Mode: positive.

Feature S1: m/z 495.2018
- [172.1119,100] <C12H14N+>
- [359.1090,83] <C26H15O2+ (loss of C3H12N4O2)>
- [319.0711,81] <C18H11N2O4+ (loss of C11H16N2)>
- [367.1171,69] <C22H15N4O2+ (loss of C7H12O2)>
- [387.1052,66]
- [373.1064,51]
- [337.0998,51]
- [439.1054,50]
- [456.1265,50]
- [409.0987,49]
Best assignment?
C29H27N4O4+; most likely C29H26N4O4 as [M+H]+. No structure assigned. This scan alone may not settle the call. (p = 0.75). RT = 3.8 min

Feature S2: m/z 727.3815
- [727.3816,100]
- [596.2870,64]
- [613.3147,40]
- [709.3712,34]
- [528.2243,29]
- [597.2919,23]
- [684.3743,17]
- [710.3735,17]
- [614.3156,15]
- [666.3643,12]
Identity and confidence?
Neutral losses: H2O to 709.3712, HNCO to 684.3743. Formula candidates: C39H55N2O11+ (97% of fragment height). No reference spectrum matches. RT = 4.3 min

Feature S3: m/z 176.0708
- [130.0645,100] <C9H8N+ indolylmethyl (quinolinium)>
- [103.0540,21] <C8H7+ (loss of C2H3NO2)>
- [131.0678,13]
- [113.9646,5]
- [105.0467,4]
- [91.0539,4]
- [128.0506,4]
- [117.0560,3]
- [105.0724,3]
- [77.0411,3]
Identity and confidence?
[M+H]+ of C10H9NO2, probably Indole-3-acetic acid, O=C(O)Cc1c[nH]c2ccccc12. Class: Indoles and derivatives. (p = 0.70). RT = 3.1 min.
Structure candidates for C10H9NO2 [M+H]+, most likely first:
Indole-3-acetic acid, O=C(O)Cc1c[nH]c2ccccc12: 0.70
none of these: 0.30

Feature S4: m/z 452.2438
- [452.2440,100]
- [202.0497,93] <C11H8NO3+>
- [148.0392,31] <C8H6NO2+>
- [203.0538,12]
- [135.1173,6] <C10H15+>
- [191.1807,5] <C14H23+>
- [392.2233,3]
- [271.1692,3]
- [122.0597,3]
- [107.0868,3]
Best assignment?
Tentatively GERI-BP001, CC(=O)OC1CCC2(C)C3Cc4c(cc(-c5cccnc5)oc4=O)OC3(C)CCC2C1(C)C (C27H33NO5, [M+H]+). Class: Naphthopyrans. (p = 0.64). RT = 5.0 min.
Structure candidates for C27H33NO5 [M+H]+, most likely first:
GERI-BP001, CC(=O)OC1CCC2(C)C3Cc4c(cc(-c5cccnc5)oc4=O)OC3(C)CCC2C1(C)C: 0.64
COC(=O)C1CCC2(C)C3Cc4c(cc(-c5cccnc5)oc4=O)OC3(C)CCC2C1(C)C: 0.04
none of these: 0.32

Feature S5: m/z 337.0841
- [149.0598,100] <C9H9O2+ (loss of C8H9ClO3)>
- [215.0107,28] <C9H8ClO4+ (loss of C8H10O)>
- [200.0338,16]
- [91.0549,8] <C7H7+>
- [150.0624,8]
- [217.0078,8]
- [181.0494,6] <C9H9O4+ (loss of C8H9ClO)>
- [199.9878,5]
- [119.0606,5]
- [216.0140,4]
What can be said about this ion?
C17H18ClO5+; most likely C17H17ClO5 as [M+H]+. No structure assigned. This scan alone may not settle the call. (p = 0.72). RT = 3.9 min

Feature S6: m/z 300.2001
- [216.1231,100] <C10H18NO4+ (loss of C2H12O3)>
- [143.0943,92]
- [202.1071,88] <C9H16NO4+ (loss of C3H14O3)>
- [245.1493,43]
- [159.0650,43] <C7H11O4+ (loss of C5H19NO3)>
- [123.1177,38] <C9H15+ (loss of C3H15NO7)>
- [145.0501,32] <C6H9O4+ (loss of C6H21NO3)>
- [227.1388,20]
- [99.0449,19] <C5H7O2+>
- [250.1555,17]
What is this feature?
Tentative composition C12H30NO7+. The call may need more than this one scan. (p = 0.61). RT = 2.6 min

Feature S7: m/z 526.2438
- [526.2443,100] <C29H36NO8+ precursor>
- [202.0499,41] <C11H8NO3+>
- [148.0392,27] <C8H6NO2+>
- [267.1378,21] <C18H19O2+>
- [187.1480,16] <C14H19+>
- [388.1926,15] <C25H26NO3+ (loss of C4H10O5)>
- [320.1283,13] <C20H18NO3+>
- [508.2357,10] <C29H34NO7+ (loss of H2O)>
- [133.1010,9] <C10H13+>
- [285.1486,9] <C18H21O3+>
What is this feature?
Tentatively CC(=O)OCC1(C)C(OC(C)=O)CCC2(C)C3C(O)c4c(cc(-c5cccnc5)oc4=O)OC3(C)CCC12 or a related isomer (C29H35NO8, [M+H]+). Class: Steroids and steroid derivatives. (p = 0.51). RT = 4.3 min.
Structure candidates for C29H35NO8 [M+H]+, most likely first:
CC(=O)OCC1(C)C(OC(C)=O)CCC2(C)C3C(O)c4c(cc(-c5cccnc5)oc4=O)OC3(C)CCC12: 0.40
CC1(COC(=O)C2CC2)C(O)CCC2(C)C1CC(O)C1(C)Oc3cc(-c4cccnc4)oc(=O)c3C(O)C21: 0.05
none of these: 0.55

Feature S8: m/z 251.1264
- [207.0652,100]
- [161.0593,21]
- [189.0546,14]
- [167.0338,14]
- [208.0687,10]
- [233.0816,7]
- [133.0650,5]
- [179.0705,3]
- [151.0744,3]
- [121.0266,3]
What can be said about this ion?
Formula candidates: C14H19O4+ (73% of fragment height). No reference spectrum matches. RT = 2.7 min

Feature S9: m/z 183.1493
- [72.0811,100] <C4H10N+ (loss of C6H9NO)>
- [123.0807,15] <C8H11O+ (loss of C2H8N2)>
- [113.9637,12]
- [136.9517,8]
- [118.9405,8]
- [107.0863,8] <C8H11+ (loss of C2H8N2O)>
- [97.9707,8]
- [91.0536,7] <C7H7+ (loss of C3H12N2O)>
- [139.0853,6] <C7H11N2O+ (loss of C3H8)>
- [139.0374,6]
Annotation?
The ion is C10H19N2O+. This scan alone may not settle the call. (p = 0.95). RT = 3.3 min

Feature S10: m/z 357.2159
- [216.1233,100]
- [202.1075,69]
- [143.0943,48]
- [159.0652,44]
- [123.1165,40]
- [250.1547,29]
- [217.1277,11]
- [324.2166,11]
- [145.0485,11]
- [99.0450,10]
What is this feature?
Reads as magnesium adduct ion (MgC17H34N2O2Cl+). (p = 0.51). RT = 2.9 min

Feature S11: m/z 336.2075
- [336.2075,100] <C21H26N3O+ precursor>
- [308.2123,25] <C20H26N3+ (loss of CO)>
- [276.1620,14]
- [291.1856,8] <C20H23N2+ (loss of CH3NO)>
- [309.2152,5]
- [277.1654,3]
- [96.0814,3] <C6H10N+>
- [170.0966,3] <C12H12N+ (loss of C9H14N2O)>
- [307.1812,2] <C20H23N2O+ (loss of CH3N)>
- [208.1132,2] <C15H14N+ (loss of C6H12N2O)>
Which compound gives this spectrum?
C21H26N3O+; most likely C21H25N3O as [M+H]+. No structure assigned. (p = 0.71). RT = 2.7 min.
Structure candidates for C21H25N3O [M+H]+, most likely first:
CC1(C)c2[nH]c3ccccc3c2CC23CN4CCCC4(CC21)C(=O)N3: 0.29
none of these: 0.71

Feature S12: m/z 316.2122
- [216.1236,100] <C10H18NO4+ (loss of C6H12O)>
- [159.0652,57] <C7H11O4+ (loss of C9H19NO)>
- [316.2114,24] <C16H30NO5+ precursor>
- [115.0387,23] <C5H7O3+>
- [176.0921,22] <C7H14NO4+ (loss of C9H16O)>
- [102.0929,10]
- [217.1235,9] <C14H17O2+ (loss of C2H13NO3)>
- [149.0598,9] <C9H9O2+ (loss of C7H21NO3)>
- [99.0432,9] <C5H7O2+>
- [144.0679,6]
What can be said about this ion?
Tentatively COC(=O)CCC(=O)OCCN1C(C)(C)CC(O)CC1(C)C (C16H29NO5, [M+H]+). (p = 0.53). RT = 1.6 min.
Structure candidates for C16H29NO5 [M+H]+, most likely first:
COC(=O)CCC(=O)OCCN1C(C)(C)CC(O)CC1(C)C: 0.53
C=C(CC(=O)OC)OOCCN1C(C)(C)CC(O)CC1(C)C: 0.06
COC(=O)CCC(=O)OCCN1C(C)(C)CCC(O)C1(C)C: 0.03
none of these: 0.38

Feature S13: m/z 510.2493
- [202.0501,100] <C11H8NO3+>
- [437.2343,99] <C27H33O5+ (loss of C2H3NO2)>
- [510.2493,94] <C29H36NO7+ precursor>
- [148.0390,33] <C8H6NO2+>
- [438.2382,26]
- [185.1069,16]
- [159.0917,15]
- [189.1637,12] <C14H21+>
- [203.0536,10]
- [95.0493,10] <C6H7O+>
Best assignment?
C29H36NO7+; most likely C29H35NO7 as [M+H]+. No structure assigned. Class: Steroids and steroid derivatives. This scan alone may not settle the call. (p = 0.90). RT = 4.6 min.
Structure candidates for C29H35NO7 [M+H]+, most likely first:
Pyripyropene O, CC(=O)OCC1(C)C(OC(C)=O)CCC2(C)C3Cc4c(cc(-c5cccnc5)oc4=O)OC3(C)CCC12: 0.30
CC(=O)OC1CCC2(C)C(CC(OC(C)=O)C3(C)Oc4cc(-c5cccnc5)oc(=O)c4CC23)C1(C)C (in silico): 0.05
none of these: 0.65

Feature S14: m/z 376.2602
- [376.2611,100] <C21H34N3O3+ precursor>
- [302.1876,31] <C17H24N3O2+ (loss of C4H10O)>
- [292.2024,27] <C16H26N3O2+ (loss of C5H8O)>
- [209.1283,17] <C11H17N2O2+ (loss of C10H17NO)>
- [293.1873,17] <C16H25N2O3+ (loss of C5H9N)>
- [275.1766,12] <C16H23N2O2+ (loss of C5H11NO)>
- [218.1293,9] <C12H16N3O+ (loss of C9H18O2)>
- [303.1912,7]
- [165.0539,5] <C9H9O3+>
- [208.1444,5] <C11H18N3O+ (loss of C10H16O2)>
What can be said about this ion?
[M+H]+ of C21H33N3O3, probably CC(C)(C)C(=O)Nc1cc(NC(=O)C(C)(C)C)cc(NC(=O)C(C)(C)C)c1. Class: Benzene and substituted derivatives. (p = 0.70). RT = 4.4 min.
Structure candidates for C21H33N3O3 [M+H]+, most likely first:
CC(C)(C)C(=O)Nc1cc(NC(=O)C(C)(C)C)cc(NC(=O)C(C)(C)C)c1: 0.70
none of these: 0.30

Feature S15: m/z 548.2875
- [159.0917,100] <C10H11N2+>
- [286.1548,74] <C16H20N3O2+>
- [462.2513,70] <C26H32N5O3+ (loss of C4H6O2)>
- [258.1609,58] <C15H20N3O+>
- [136.0759,54] <C8H10NO+>
- [461.2461,49] <C28H33N2O4+ (loss of C2H5N3O)>
- [401.2346,44]
- [521.2722,37] <C29H37N4O5+ (loss of HCN)>
- [345.1969,33] <C23H25N2O+>
- [322.1575,32]
What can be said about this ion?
Tentative composition C30H38N5O5+. (p = 0.55). RT = 4.2 min

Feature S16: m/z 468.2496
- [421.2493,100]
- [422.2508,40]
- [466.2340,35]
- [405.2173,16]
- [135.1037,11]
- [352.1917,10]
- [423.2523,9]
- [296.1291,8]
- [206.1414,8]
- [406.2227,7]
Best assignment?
The ion is C26H34N3O5+. RT = 3.2 min

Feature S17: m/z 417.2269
- [97.0648,100] <C6H9O+>
- [197.0810,89] <C10H13O4+>
- [181.0870,49] <C10H13O3+>
- [153.0539,44] <C8H9O3+>
- [123.0813,41] <C8H11O+>
- [125.0601,37] <C7H9O2+>
- [121.1012,31] <C9H13+>
- [105.0693,30] <C8H9+>
- [163.0755,28] <C10H11O2+>
- [147.1169,22] <C11H15+>
What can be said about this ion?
C24H33O6+; most likely C24H32O6 as [M+H]+. No structure assigned. (p = 0.74). RT = 4.9 min.
Structure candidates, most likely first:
Verrucosidin, COc1c(C)c(C2(C)OC2C(C)=CC(C)=CC2(C)OC(C)C3(C)OC23)oc(=O)c1C as [M+H]+: 0.14
Penicyrone B, COc1c(C)c(C(C)(O)C=C(C)C(O)C(C)=CC2(C)OC(C)C3(C)OC23)oc(=O)c1C as [M+H-H2O]+: 0.12
COc1c(C)c(C(C)=CC2(C)OC2C(C)=CC2(C)OC(C)C3(C)OC23)oc(=O)c1C as [M+H]+ (in silico): 0.04
Verrucosidinol, COc1c(C)c(C(C)(O)C(O)C(C)=CC(C)=CC2(C)OC(C)C3(C)OC23)oc(=O)c1C as [M+H-H2O]+: 0.03
none of these: 0.67

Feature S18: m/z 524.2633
- [524.2647,100] <C30H38NO7+ precursor>
- [202.0493,72] <C11H8NO3+>
- [123.0417,18]
- [237.1106,16] <C13H17O4+>
- [148.0422,13]
- [221.1150,12]
- [123.0807,12] <C8H11O+>
- [251.1257,11]
- [277.1380,10]
- [181.0838,10]
What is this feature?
C30H38NO7+; most likely C30H37NO7 as [M+H]+. No structure assigned. Class: Steroids and steroid derivatives. This scan alone may not settle the call. (p = 0.75). RT = 4.8 min.
Structure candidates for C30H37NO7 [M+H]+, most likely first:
Pyripyropene R, CCC(=O)OC1CCC2(C)C3Cc4c(cc(-c5cccnc5)oc4=O)OC3(C)CCC2C1(C)COC(C)=O: 0.22
Pyripyropene P, CCC(=O)OCC1(C)C(OC(C)=O)CCC2(C)C3Cc4c(cc(-c5cccnc5)oc4=O)OC3(C)CCC12: 0.09
none of these: 0.69

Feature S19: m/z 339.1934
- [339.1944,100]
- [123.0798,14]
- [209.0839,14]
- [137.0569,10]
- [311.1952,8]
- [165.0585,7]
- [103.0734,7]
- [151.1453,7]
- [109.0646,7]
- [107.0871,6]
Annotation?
The ion is C20H28NaO3+. This ion alone may not settle the call. RT = 4.7 min

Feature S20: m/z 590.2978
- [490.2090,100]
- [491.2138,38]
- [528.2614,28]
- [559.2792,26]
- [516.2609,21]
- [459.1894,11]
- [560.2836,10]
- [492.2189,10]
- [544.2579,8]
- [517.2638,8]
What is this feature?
Formula candidates: C31H44NO10+ (92% of fragment height). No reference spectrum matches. RT = 4.2 min

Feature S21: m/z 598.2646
- [598.2653,100] <C32H40NO10+ precursor>
- [349.1180,32]
- [333.0981,27] <C17H17O7+>
- [348.1104,23] <C17H18NO7+>
- [346.0935,21] <C17H16NO7+>
- [202.0502,21] <C11H8NO3+>
- [332.0912,19] <C20H14NO4+>
- [148.0392,18] <C8H6NO2+>
- [350.1237,16] <C17H20NO7+>
- [265.1214,11] <C18H17O2+>
Best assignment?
C32H40NO10+; most likely C32H39NO10 as [M+H]+. No structure assigned. Class: Steroids and steroid derivatives. (p = 0.73). RT = 4.5 min.
Structure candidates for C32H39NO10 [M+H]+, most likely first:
Pyripyropene B, CCC(=O)OCC1(C)C(OC(C)=O)CCC2(C)C1CC(OC(C)=O)C1(C)Oc3cc(-c4cccnc4)oc(=O)c3C(O)C21: 0.22
Pyripyropene D, CCC(=O)OC1CCC2(C)C(CC(OC(C)=O)C3(C)Oc4cc(-c5cccnc5)oc(=O)c4C(O)C23)C1(C)COC(C)=O: 0.18
COC1c2c(cc(-c3cccnc3)oc2=O)OC2(C)C(OC(C)=O)CC3C(C)(COC(C)=O)C(OC(C)=O)CCC3(C)C12: 0.06
CCC(=O)OCC1(COC(C)=O)C(OC(C)=O)CCC2(C)C3C(O)c4c(cc(-c5cccnc5)oc4=O)OC3(C)CCC21: 0.05
Pyripyropene C, CCC(=O)OC1CC2C(C)(COC(C)=O)C(OC(C)=O)CCC2(C)C2C(O)c3c(cc(-c4cccnc4)oc3=O)OC12C: 0.05
none of these: 0.44

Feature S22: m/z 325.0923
- [283.0817,100] <C13H15O7+ (loss of C2H2O)>
- [139.0387,44] <C7H7O3+ (loss of C8H10O5)>
- [265.0708,16] <C13H13O6+ (loss of C2H4O2)>
- [284.0831,16]
- [135.0432,13] <C8H7O2+ (loss of C7H10O6)>
- [127.0370,12]
- [163.0379,11] <C9H7O3+ (loss of C6H10O5)>
- [278.9373,11]
- [140.0429,11]
- [242.9614,11]
Best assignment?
C15H17O8+; most likely C15H16O8 as [M+H]+. No structure assigned. (p = 0.72). RT = 2.6 min.
Structure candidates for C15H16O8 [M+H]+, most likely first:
CC(=O)OC1C(=O)C2Cc3c(cc(C)oc3=O)OC2C(O)C1O (in silico): 0.06
[2-acetyloxy-4-(diacetyloxymethyl)phenyl] acetate, CC(=O)Oc1ccc(C(OC(C)=O)OC(C)=O)cc1OC(C)=O: 0.05
none of these: 0.89

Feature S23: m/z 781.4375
- [253.1964,100] <C19H25+>
- [205.0700,64] <C8H13O6+>
- [302.1785,45]
- [763.4280,34] <C41H63O13+ (loss of H2O)>
- [157.1001,28] <C12H13+>
- [621.3265,28] <C33H49O11+ (loss of C8H16O3)>
- [123.0411,26]
- [187.0614,25] <C8H11O5+>
- [764.4320,24]
- [320.1882,23]
Which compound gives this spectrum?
C41H65O14+; most likely C41H64O14 as [M+H]+. No structure assigned. Class: Steroids and steroid derivatives. (p = 0.83). RT = 4.5 min

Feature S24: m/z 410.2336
- [410.2340,100] <C25H32NO4+ precursor>
- [202.0505,42] <C11H8NO3+>
- [148.0397,35] <C8H6NO2+>
- [203.0550,8]
- [122.0612,4] <C7H8NO+>
- [149.0428,3]
- [271.1702,2] <C18H23O2+ (loss of C7H9NO2)>
- [190.0493,2] <C10H8NO3+>
- [106.0289,1]
- [392.2245,1]
What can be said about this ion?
Tentatively deacetylpyripyropene E, CC12CCC3C(C)(C)C(O)CCC3(C)C1Cc1c(cc(-c3cccnc3)oc1=O)O2 or a related isomer (C25H31NO4, [M+H]+). (p = 0.51). RT = 4.2 min.
Structure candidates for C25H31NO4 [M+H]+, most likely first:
deacetylpyripyropene E, CC12CCC3C(C)(C)C(O)CCC3(C)C1Cc1c(cc(-c3cccnc3)oc1=O)O2: 0.41
CC(=CCc1c(O)cc(-c2cccnc2)oc1=O)CCC=C(C)CCC1OC1(C)C: 0.16
none of these: 0.43

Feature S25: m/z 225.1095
- [137.0583,100] <C6H10NaO2+ (loss of C4H8O2)>
- [123.0807,28] <C8H11O+ (loss of C2H7NaO3)>
- [134.0965,23]
- [109.0651,15] <C7H9O+ (loss of C3H9NaO3)>
- [138.0651,15]
- [110.0692,10]
- [91.0549,7] <C7H7+ (loss of C3H11NaO4)>
- [137.0916,7]
- [79.0548,7] <C6H7+ (loss of C4H11NaO4)>
- [81.0702,6] <C6H9+ (loss of C4H9NaO4)>
Which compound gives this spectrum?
Tentative composition C10H18NaO4+. (p = 0.65). RT = 2.9 min

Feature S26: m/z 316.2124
- [102.0909,100] <C5H12NO+>
- [123.1167,34] <C9H15+ (loss of C7H15NO5)>
- [115.0382,15] <C5H7O3+>
- [252.9787,12]
- [81.0684,10]
- [128.1085,9]
- [316.2108,9] <C16H30NO5+ precursor>
- [149.0610,7] <C9H9O2+ (loss of C7H21NO3)>
- [234.9671,6]
- [150.0632,5]
Which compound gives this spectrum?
C16H30NO5+; most likely C16H29NO5 as [M+H]+. No structure assigned. (p = 0.88). RT = 2.2 min.
Structure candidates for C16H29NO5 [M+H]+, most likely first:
COC(=O)CCC(=O)OCCN1C(C)(C)CC(O)CC1(C)C: 0.11
CC1(C)CC(OC(=O)CCCC(=O)O)CC(C)(C)N1CCO (in silico): 0.03
COC(=O)CCC(=O)OC1CC(C)(C)N(CCO)C(C)(C)C1 (in silico): 0.03
none of these: 0.83

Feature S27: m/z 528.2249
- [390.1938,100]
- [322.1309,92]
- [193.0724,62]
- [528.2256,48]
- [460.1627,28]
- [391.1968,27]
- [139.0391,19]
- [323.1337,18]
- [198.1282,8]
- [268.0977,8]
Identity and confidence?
Neutral losses: C5H8 to 460.1627. Formula candidates: C28H34NO9+ (97% of fragment height); C25H38NO9S+ (100% of fragment height). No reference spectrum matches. RT = 3.6 min

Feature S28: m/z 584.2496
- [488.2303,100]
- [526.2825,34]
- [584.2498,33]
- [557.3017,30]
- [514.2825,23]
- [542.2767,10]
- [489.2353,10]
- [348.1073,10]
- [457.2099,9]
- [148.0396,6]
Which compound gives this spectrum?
Tentatively Pyripyropene A, CC(=O)OCC1(C)C(OC(C)=O)CCC2(C)C1CC(OC(C)=O)C1(C)Oc3cc(-c4cccnc4)oc(=O)c3C(O)C21 or a related isomer (C31H37NO10, [M+H]+). RT = 4.3 min

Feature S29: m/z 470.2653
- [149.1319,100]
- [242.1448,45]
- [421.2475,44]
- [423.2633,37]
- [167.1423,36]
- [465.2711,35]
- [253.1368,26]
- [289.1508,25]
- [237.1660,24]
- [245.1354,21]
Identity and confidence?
Formula: undetermined. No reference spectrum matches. RT = 3.3 min

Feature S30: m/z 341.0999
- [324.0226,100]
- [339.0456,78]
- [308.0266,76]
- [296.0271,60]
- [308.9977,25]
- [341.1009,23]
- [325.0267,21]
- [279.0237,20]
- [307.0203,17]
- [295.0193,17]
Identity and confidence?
The ion is C17H18NaO6+. This ion alone may not settle the call. Some main peaks are unassigned, so the spectrum may be mixed. RT = 3.8 min

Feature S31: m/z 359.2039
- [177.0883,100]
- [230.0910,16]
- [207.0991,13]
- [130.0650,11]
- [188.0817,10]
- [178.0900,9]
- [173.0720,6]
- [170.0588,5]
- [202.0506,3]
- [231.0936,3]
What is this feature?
Tentative composition C22H31O2S+. This scan alone may not settle the call. Some main peaks are unassigned, so the spectrum may be mixed. RT = 3.7 min

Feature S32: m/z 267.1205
- [136.0610,100] <C5H6N5+ (loss of C5H9NO3)>
- [123.0810,14]
- [137.0655,13]
- [133.1016,10]
- [222.0759,7]
- [135.0807,5]
- [249.1127,5]
- [167.1088,5]
- [169.0839,5]
- [95.0847,4]
Best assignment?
Tentative composition C10H15N6O3+. This scan alone may not settle the call. (p = 0.71). RT = 0.3 min.
Structure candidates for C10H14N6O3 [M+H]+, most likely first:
2-(aminomethyl)-5-(6-aminopurin-9-yl)oxolane-3,4-diol, NCC1OC(n2cnc3c(N)ncnc32)C(O)C1O: 0.06
2'-Amino-2'-deoxyadenosine, Nc1ncnc2c1ncn2C1OC(CO)C(O)C1N: 0.04
none of these: 0.90

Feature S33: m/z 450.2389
- [450.2391,100] <C26H32N3O4+ precursor>
- [389.2223,96] <C25H29N2O2+ (loss of CH3NO2)>
- [388.2150,73]
- [296.1157,56]
- [138.1274,48] <C9H16N+>
- [390.2274,39]
- [375.2055,30] <C24H27N2O2+ (loss of C2H5NO2)>
- [374.1990,25]
- [292.1327,25] <C19H18NO2+ (loss of C7H14N2O2)>
- [433.2344,18]
Best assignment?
Tentative composition C26H32N3O4+. (p = 0.55). RT = 3.4 min

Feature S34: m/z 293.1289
- [91.0546,100] <C7H7+>
- [118.0651,85] <C8H8N+ (loss of C10H9NO2)>
- [120.0806,48] <C8H10N+ (loss of C10H7NO2)>
- [265.1337,44] <C17H17N2O+ (loss of CO)>
- [202.0744,36]
- [220.1128,23] <C16H14N+ (loss of C2H3NO2)>
- [174.0781,15]
- [146.0606,13] <C9H8NO+ (loss of C9H9NO)>
- [119.0693,11]
- [103.0547,10] <C8H7+ (loss of C10H10N2O2)>
Best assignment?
Tentatively 3-benzyl-6-(phenylmethylidene)piperazine-2,5-dione, O=C1NC(Cc2ccccc2)C(=O)NC1=Cc1ccccc1 (C18H16N2O2, [M+H]+). (p = 0.56). RT = 3.6 min.
Structure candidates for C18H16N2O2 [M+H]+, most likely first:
3-benzyl-6-(phenylmethylidene)piperazine-2,5-dione, O=C1NC(Cc2ccccc2)C(=O)NC1=Cc1ccccc1: 0.56
none of these: 0.44

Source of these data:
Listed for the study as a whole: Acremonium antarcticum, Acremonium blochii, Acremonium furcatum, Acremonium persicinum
MS platform: impact HD
Preparation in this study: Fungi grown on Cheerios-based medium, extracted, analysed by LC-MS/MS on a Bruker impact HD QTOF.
Method: LC-MS/MS, Bruker impact HD
Medium: Cheerios-based medium
Project: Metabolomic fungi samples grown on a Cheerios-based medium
Tags: Metabolomic, fungi, Microbes, Cheerios
